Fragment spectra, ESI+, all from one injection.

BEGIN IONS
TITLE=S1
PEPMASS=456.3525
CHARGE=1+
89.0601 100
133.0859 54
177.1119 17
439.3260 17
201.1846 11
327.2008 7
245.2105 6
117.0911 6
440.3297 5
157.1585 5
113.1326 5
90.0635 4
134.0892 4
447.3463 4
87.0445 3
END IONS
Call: [M+NH4]+ of C22H46O8; best candidate, uncertain: CCCCCCCCOCCOCCOCCOCCOCCOCCOCCO. Class: Organooxygen compounds. Estimated probability 0.50. tR 4.8 min.
Chance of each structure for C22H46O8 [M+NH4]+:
- CCCCCCCCOCCOCCOCCOCCOCCOCCOCCO 50%
- CCCCC(CC)COCCOCCOCCOCCOCCOCCOCCO 7%
- not listed 43%
Annotated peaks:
- 439.3260: C22H47O8+ loss of NH3
- 327.2008: C14H31O8+
- 245.2105: C14H29O3+
- 201.1846: C12H25O2+
- 177.1119: C8H17O4+
- 157.1585: C10H21O+
- 117.0911: C6H13O2+
- 113.1326: C8H17+
- 89.0601: C4H9O2+

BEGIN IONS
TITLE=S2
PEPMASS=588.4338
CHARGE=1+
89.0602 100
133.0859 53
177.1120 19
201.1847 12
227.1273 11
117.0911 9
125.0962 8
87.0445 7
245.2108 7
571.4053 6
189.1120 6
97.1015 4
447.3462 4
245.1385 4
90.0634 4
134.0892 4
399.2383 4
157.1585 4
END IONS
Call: Ion C28H62NO11+, likely [M+NH4]+ of C28H58O11; structure open. This scan alone may not settle the call. Estimated probability 0.77. tR 4.8 min.
Chance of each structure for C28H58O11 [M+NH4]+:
- CCCCCCCCOCCOCCOCCOCCOCCOCCOCCOCCOCCOCCO 25%
- CCCCC(CC)COCCOCCOCCOCCOCCOCCOCCOCCOCCOCCO 5%
- not listed 70%
Annotated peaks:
- 571.4053: C28H59O11+ loss of NH3
- 245.2108: C14H29O3+
- 245.1385: C12H21O5+
- 227.1273: C12H19O4+
- 201.1847: C12H25O2+
- 189.1120: C9H17O4+
- 177.1120: C8H17O4+
- 125.0962: C8H13O+
- 117.0911: C6H13O2+
- 97.1015: C7H13+
- 89.0602: C4H9O2+
- 87.0445: C4H7O2+

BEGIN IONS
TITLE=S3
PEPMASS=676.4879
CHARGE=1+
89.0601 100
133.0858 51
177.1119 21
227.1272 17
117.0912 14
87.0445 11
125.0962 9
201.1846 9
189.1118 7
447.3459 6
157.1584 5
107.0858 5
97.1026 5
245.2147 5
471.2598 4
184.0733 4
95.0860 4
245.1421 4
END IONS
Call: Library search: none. Candidate ion formulas, none certain: C36H71NO8P+, score 0.37. By mass alone: 125.0962 C8H13O+, 117.0912 C6H13O2+, 107.0858 C8H11+, 89.0601 C4H9O2+, 87.0445 C4H7O2+. tR 4.9 min.

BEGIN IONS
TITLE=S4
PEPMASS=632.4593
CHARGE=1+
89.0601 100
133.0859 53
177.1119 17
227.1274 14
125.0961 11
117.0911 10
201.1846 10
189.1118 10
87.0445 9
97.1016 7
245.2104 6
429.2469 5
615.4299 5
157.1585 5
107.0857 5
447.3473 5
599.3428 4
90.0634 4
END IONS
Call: Tentatively CCCCCCCCOCCOCCOCCOCCOCCOCCOCCOCCOCCOCCOCCO or a related isomer (C30H62O12, [M+NH4]+). Class: Organooxygen compounds. Estimated probability 0.51. tR 4.9 min.
Chance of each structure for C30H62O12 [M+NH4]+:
- CCCCCCCCOCCOCCOCCOCCOCCOCCOCCOCCOCCOCCOCCO 37%
- not listed 63%
Annotated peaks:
- 615.4299: C30H63O12+ loss of NH3
- 227.1274: C12H19O4+
- 201.1846: C12H25O2+
- 189.1118: C9H17O4+
- 177.1119: C8H17O4+
- 157.1585: C10H21O+
- 125.0961: C8H13O+
- 117.0911: C6H13O2+
- 107.0857: C8H11+
- 97.1016: C7H13+
- 89.0601: C4H9O2+
- 87.0445: C4H7O2+

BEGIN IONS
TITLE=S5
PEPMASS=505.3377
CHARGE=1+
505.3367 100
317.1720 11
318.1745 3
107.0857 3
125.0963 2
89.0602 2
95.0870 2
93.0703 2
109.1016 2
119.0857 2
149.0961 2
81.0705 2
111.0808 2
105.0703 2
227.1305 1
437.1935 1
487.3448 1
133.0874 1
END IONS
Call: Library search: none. No formula scored well. By mass alone: 149.0961 C10H13O+, 125.0963 C8H13O+, 119.0857 C9H11+, 111.0808 C7H11O+, 109.1016 C8H13+, 107.0857 C8H11+, 105.0703 C8H9+, 93.0703 C7H9+, 89.0602 C4H9O2+, 81.0705 C6H9+. tR 4.9 min.

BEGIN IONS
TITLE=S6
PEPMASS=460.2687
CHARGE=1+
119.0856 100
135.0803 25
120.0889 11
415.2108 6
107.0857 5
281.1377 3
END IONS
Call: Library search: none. No formula scored well. By mass alone: 135.0803 C9H11O+, 119.0856 C9H11+, 107.0857 C8H11+. tR 4.9 min.

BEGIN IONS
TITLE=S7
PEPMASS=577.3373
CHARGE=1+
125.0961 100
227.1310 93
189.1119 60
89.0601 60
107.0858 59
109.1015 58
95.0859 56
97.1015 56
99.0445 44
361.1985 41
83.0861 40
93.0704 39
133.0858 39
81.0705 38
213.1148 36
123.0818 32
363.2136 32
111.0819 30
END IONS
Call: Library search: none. No formula scored well. By mass alone: 125.0961 C8H13O+, 109.1015 C8H13+, 107.0858 C8H11+, 99.0445 C5H7O2+, 97.1015 C7H13+, 95.0859 C7H11+, 93.0704 C7H9+, 89.0601 C4H9O2+, 83.0861 C6H11+, 81.0705 C6H9+. tR 4.9 min.

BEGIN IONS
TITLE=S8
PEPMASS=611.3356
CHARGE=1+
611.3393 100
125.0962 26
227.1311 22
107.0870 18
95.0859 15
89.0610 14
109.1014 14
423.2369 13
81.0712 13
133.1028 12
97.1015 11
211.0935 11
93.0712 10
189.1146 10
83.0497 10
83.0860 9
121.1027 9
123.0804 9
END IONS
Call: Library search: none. No formula scored well. By mass alone: 125.0962 C8H13O+, 123.0804 C8H11O+, 109.1014 C8H13+, 97.1015 C7H13+, 95.0859 C7H11+, 83.0860 C6H11+, 83.0497 C5H7O+. tR 5.0 min.

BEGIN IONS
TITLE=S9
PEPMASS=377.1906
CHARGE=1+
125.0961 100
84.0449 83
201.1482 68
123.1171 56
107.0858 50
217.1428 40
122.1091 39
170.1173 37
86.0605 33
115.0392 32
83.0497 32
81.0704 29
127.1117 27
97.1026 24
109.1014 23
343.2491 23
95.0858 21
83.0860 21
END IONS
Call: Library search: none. Candidate ion formulas, none certain: C16H29N2O8+, score 0.11. By mass alone: 127.1117 C8H15O+, 125.0961 C8H13O+, 123.1171 C9H15+, 115.0392 C5H7O3+, 109.1014 C8H13+, 107.0858 C8H11+, 95.0858 C7H11+, 86.0605 C4H8NO+, 84.0449 C4H6NO+, 83.0860 C6H11+, 83.0497 C5H7O+, 81.0704 C6H9+. tR 5.0 min.

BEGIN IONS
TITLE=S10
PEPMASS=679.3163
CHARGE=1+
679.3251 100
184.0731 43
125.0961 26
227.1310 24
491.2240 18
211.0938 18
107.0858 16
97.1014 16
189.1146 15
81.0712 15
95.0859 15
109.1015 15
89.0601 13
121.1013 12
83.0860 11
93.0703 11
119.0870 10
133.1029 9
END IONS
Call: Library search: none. No formula scored well. By mass alone: 125.0961 C8H13O+, 121.1013 C9H13+, 109.1015 C8H13+, 107.0858 C8H11+, 97.1014 C7H13+, 95.0859 C7H11+, 93.0703 C7H9+, 89.0601 C4H9O2+, 83.0860 C6H11+. tR 5.0 min.

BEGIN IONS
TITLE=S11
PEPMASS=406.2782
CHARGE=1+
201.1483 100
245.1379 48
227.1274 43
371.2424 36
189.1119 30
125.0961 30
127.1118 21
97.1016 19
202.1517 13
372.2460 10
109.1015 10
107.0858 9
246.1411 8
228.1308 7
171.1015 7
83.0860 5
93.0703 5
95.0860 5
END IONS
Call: Ion formula probably C20H40NO7+. tR 5.0 min.
Annotated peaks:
- 371.2424: C20H35O6+ loss of H2O + NH3
- 245.1379: C12H21O5+
- 201.1483: C11H21O3+
- 189.1119: C9H17O4+
- 171.1015: C9H15O3+
- 127.1118: C8H15O+
- 125.0961: C8H13O+
- 109.1015: C8H13+
- 107.0858: C8H11+
- 97.1016: C7H13+
- 95.0860: C7H11+
- 93.0703: C7H9+
- 83.0860: C6H11+

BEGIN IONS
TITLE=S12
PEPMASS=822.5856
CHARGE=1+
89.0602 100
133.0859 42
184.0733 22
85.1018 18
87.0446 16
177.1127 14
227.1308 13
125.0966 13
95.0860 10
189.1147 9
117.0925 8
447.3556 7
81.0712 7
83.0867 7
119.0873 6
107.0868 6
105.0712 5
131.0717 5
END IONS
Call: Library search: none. No formula scored well. By mass alone: 125.0966 C8H13O+, 95.0860 C7H11+, 89.0602 C4H9O2+, 87.0446 C4H7O2+, 85.1018 C6H13+. tR 5.1 min.

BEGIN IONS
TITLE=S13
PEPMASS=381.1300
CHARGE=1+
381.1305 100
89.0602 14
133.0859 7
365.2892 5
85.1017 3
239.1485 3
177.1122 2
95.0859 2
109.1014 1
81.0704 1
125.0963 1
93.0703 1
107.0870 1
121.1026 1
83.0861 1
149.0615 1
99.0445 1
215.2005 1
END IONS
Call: [M+Na]+ of C20H22O6; best candidate, uncertain: Triethylene glycol dibenzoate, O=C(OCCOCCOCCOC(=O)c1ccccc1)c1ccccc1. This ion alone may not settle the call. Estimated probability 0.68. tR 5.1 min.
Annotated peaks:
- 381.1305: precursor
- 177.1122: C8H17O4+
- 125.0963: C8H13O+
- 109.1014: C8H13+
- 99.0445: C5H7O2+
- 95.0859: C7H11+
- 93.0703: C7H9+
- 89.0602: C4H9O2+
- 85.1017: C6H13+
- 83.0861: C6H11+
- 81.0704: C6H9+

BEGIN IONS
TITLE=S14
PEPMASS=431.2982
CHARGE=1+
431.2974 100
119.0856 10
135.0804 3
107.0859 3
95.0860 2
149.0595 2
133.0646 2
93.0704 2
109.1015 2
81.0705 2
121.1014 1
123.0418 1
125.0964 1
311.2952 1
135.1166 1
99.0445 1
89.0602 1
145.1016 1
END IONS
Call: Ion formula probably C21H44NaO7+. This ion alone may not settle the call. Estimated probability 0.70. tR 5.1 min.
Annotated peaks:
- 431.2974: precursor
- 311.2952: C20H39O2+
- 149.0595: C9H9O2+
- 145.1016: C11H13+
- 135.1166: C10H15+
- 135.0804: C9H11O+
- 133.0646: C9H9O+
- 125.0964: C8H13O+
- 121.1014: C9H13+
- 119.0856: C9H11+
- 109.1015: C8H13+
- 107.0859: C8H11+
- 99.0445: C5H7O2+
- 95.0860: C7H11+
- 93.0704: C7H9+
- 89.0602: C4H9O2+
- 81.0705: C6H9+

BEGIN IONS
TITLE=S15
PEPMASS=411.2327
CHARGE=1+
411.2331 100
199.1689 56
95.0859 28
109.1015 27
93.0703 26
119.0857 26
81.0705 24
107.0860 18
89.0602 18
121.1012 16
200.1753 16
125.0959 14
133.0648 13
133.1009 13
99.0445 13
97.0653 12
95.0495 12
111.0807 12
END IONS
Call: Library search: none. No formula scored well. By mass alone: 125.0959 C8H13O+, 121.1012 C9H13+, 119.0857 C9H11+, 111.0807 C7H11O+, 109.1015 C8H13+, 107.0860 C8H11+, 99.0445 C5H7O2+, 97.0653 C6H9O+, 95.0859 C7H11+, 95.0495 C6H7O+, 93.0703 C7H9+, 89.0602 C4H9O2+, 81.0705 C6H9+. tR 5.1 min.

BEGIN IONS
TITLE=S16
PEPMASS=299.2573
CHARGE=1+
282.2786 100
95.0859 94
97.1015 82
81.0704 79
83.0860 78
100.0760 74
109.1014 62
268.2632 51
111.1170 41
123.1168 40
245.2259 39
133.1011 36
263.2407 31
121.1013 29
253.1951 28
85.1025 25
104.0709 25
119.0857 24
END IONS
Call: Ion C18H35O3+, likely [M+H]+ of C18H34O3; structure open. Class: Fatty Acyls. Estimated probability 0.77. tR 5.1 min.
Chance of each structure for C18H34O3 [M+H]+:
- 9-Oxooctadecanoic acid, CCCCCCCCCC(=O)CCCCCCCC(=O)O 46%
- 10-Oxooctadecanoic acid, CCCCCCCCC(=O)CCCCCCCCC(=O)O 5%
- FA 18:1+1O, CCCCCCCCC1OC1CCCCCCCC(=O)O 4%
- not listed 45%
Annotated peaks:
- 245.2259: C18H29+ loss of 3 H2O
- 123.1168: C9H15+
- 121.1013: C9H13+
- 119.0857: C9H11+
- 111.1170: C8H15+
- 109.1014: C8H13+
- 97.1015: C7H13+
- 95.0859: C7H11+
- 83.0860: C6H11+
- 81.0704: C6H9+

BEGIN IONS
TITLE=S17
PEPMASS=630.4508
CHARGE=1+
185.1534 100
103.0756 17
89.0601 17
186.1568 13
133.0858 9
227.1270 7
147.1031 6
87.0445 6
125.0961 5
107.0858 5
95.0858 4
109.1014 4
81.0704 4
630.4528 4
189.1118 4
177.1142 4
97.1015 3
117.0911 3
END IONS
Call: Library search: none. Candidate ion formulas, none certain: C41H60NO4+, score 0.54. If C41H60NO4+: fragment formulas: 189.1118 C9H17O4+, 185.1534 C11H21O2+, 125.0961 C8H13O+, 109.1014 C8H13+, 107.0858 C8H11+, 103.0756 C5H11O2+, 95.0858 C7H11+, 87.0445 C4H7O2+, 81.0704 C6H9+. tR 5.2 min.

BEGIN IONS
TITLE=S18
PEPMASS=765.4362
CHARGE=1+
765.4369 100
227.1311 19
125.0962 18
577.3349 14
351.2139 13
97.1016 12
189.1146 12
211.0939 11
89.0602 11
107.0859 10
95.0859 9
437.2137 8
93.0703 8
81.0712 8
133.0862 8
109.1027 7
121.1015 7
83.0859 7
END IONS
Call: Ion C39H66NaO13+, likely [M+Na]+ of C39H66O13; structure open. This ion alone may not settle the call. Estimated probability 0.76. tR 5.2 min.
Annotated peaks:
- 765.4369: precursor
- 577.3349: C30H50NaO9+
- 437.2137: C21H34NaO8+
- 351.2139: C18H32NaO5+
- 211.0939: C9H16NaO4+
- 125.0962: C8H13O+
- 121.1015: C9H13+
- 107.0859: C8H11+
- 97.1016: C7H13+
- 95.0859: C7H11+
- 93.0703: C7H9+
- 89.0602: C4H9O2+
- 83.0859: C6H11+

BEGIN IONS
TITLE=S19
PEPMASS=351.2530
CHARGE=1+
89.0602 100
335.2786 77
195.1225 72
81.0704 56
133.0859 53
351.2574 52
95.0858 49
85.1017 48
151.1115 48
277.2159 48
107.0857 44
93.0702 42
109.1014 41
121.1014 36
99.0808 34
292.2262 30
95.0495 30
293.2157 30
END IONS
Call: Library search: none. No formula scored well. By mass alone: 121.1014 C9H13+, 109.1014 C8H13+, 107.0857 C8H11+, 99.0808 C6H11O+, 95.0858 C7H11+, 95.0495 C6H7O+, 93.0702 C7H9+, 89.0602 C4H9O2+, 85.1017 C6H13+, 81.0704 C6H9+. tR 5.2 min.

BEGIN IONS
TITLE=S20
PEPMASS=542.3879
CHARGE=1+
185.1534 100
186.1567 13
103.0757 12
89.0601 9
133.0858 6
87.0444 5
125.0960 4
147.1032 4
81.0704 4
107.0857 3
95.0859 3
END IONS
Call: [M+NH4]+ of C26H52O10, probably CCCCCCCCC(=O)OCCOCCOCCOCCOCCOCCOCCOCCOC. Class: Fatty Acyls. Estimated probability 0.72. tR 5.2 min.
Chance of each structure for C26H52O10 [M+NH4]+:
- CCCCCCCCC(=O)OCCOCCOCCOCCOCCOCCOCCOCCOC 72%
- not listed 28%
Annotated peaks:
- 185.1534: C11H21O2+ (*CCOC(=O)CCCCCCCC)
- 125.0960: C8H13O+
- 103.0757: C5H11O2+ (*CCOCCOC)
- 89.0601: C4H9O2+ (*COCCOC)
- 87.0444: C4H7O2+

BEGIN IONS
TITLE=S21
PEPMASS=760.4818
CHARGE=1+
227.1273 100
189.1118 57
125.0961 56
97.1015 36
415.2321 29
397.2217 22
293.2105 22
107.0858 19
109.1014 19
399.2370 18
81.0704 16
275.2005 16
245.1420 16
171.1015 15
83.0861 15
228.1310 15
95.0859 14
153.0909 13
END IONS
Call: Ion C39H70NO13+, likely [M+NH4]+ of C39H66O13; structure open. Estimated probability 0.87. tR 5.2 min.
Annotated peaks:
- 415.2321: C21H35O8+
- 399.2370: C21H35O7+
- 397.2217: C21H33O7+
- 293.2105: C18H29O3+
- 275.2005: C18H27O2+
- 245.1420: C15H19NO2+•
- 227.1273: C12H19O4+
- 189.1118: C9H17O4+
- 171.1015: C9H15O3+
- 153.0909: C9H13O2+
- 125.0961: C8H13O+
- 109.1014: C8H13+
- 107.0858: C8H11+
- 97.1015: C7H13+
- 95.0859: C7H11+
- 83.0861: C6H11+
- 81.0704: C6H9+

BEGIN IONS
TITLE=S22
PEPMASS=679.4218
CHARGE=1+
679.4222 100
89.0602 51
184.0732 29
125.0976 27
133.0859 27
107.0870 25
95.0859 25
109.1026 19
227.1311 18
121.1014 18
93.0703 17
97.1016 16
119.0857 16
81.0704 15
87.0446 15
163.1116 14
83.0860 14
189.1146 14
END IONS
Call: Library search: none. No formula scored well. By mass alone: 121.1014 C9H13+, 119.0857 C9H11+, 97.1016 C7H13+, 95.0859 C7H11+, 93.0703 C7H9+, 89.0602 C4H9O2+, 87.0446 C4H7O2+, 83.0860 C6H11+, 81.0704 C6H9+. tR 5.2 min.

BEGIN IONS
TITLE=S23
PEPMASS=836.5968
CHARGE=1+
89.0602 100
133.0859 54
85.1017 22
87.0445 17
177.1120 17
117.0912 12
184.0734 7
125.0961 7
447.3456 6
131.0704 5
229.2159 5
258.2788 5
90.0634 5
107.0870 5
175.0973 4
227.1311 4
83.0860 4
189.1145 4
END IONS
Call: Tentatively CCCCCCCCCCOCCOCCOCCOCCOCCOCCOCCOCCOCCOCCOCCOCCOCCOCCOCCO or a related isomer (C40H82O16, [M+NH4]+). Class: Organooxygen compounds. Estimated probability 0.52. tR 5.2 min.
Chance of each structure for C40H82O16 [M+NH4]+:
- CCCCCCCCCCOCCOCCOCCOCCOCCOCCOCCOCCOCCOCCOCCOCCOCCOCCOCCO 43%
- not listed 57%
Annotated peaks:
- 258.2788: C16H36NO+
- 229.2159: C14H29O2+
- 177.1120: C8H17O4+
- 175.0973: C8H15O4+
- 131.0704: C6H11O3+
- 125.0961: C8H13O+
- 117.0912: C6H13O2+
- 89.0602: C4H9O2+
- 87.0445: C4H7O2+
- 85.1017: C6H13+

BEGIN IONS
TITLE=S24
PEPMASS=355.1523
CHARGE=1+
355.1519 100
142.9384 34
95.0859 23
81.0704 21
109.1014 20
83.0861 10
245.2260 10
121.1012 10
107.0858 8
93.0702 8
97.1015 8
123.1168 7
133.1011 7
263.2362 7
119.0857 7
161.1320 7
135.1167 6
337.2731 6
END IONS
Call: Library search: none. No formula scored well. By mass alone: 135.1167 C10H15+, 123.1168 C9H15+, 121.1012 C9H13+, 119.0857 C9H11+, 109.1014 C8H13+, 107.0858 C8H11+, 97.1015 C7H13+, 95.0859 C7H11+, 93.0702 C7H9+, 83.0861 C6H11+, 81.0704 C6H9+. tR 5.2 min.

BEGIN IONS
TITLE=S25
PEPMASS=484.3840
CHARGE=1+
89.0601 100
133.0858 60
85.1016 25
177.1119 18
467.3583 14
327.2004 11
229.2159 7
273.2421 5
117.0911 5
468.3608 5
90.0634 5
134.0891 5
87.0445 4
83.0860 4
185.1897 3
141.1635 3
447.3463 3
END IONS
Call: Tentatively CCCCCCCCCCOCCOCCOCCOCCOCCOCCOCCO or a related isomer (C24H50O8, [M+NH4]+). Class: Organooxygen compounds. Estimated probability 0.65. tR 5.3 min.
Chance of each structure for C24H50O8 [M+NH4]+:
- CCCCCCCCCCOCCOCCOCCOCCOCCOCCOCCO 65%
- not listed 35%
Annotated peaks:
- 467.3583: C24H51O8+ loss of NH3
- 229.2159: C14H29O2+
- 177.1119: C8H17O4+
- 117.0911: C6H13O2+
- 89.0601: C4H9O2+
- 87.0445: C4H7O2+
- 85.1016: C6H13+
- 83.0860: C6H11+

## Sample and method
Source given for the study: environmental samples
Instrument: Q Exactive
Material: surface swab
Extract: 50% ethanol swab
Setting: roommates apartment
Dataset: MS Human Habitat Group 4
Keywords: Room, floor, furniture, environment
MassIVE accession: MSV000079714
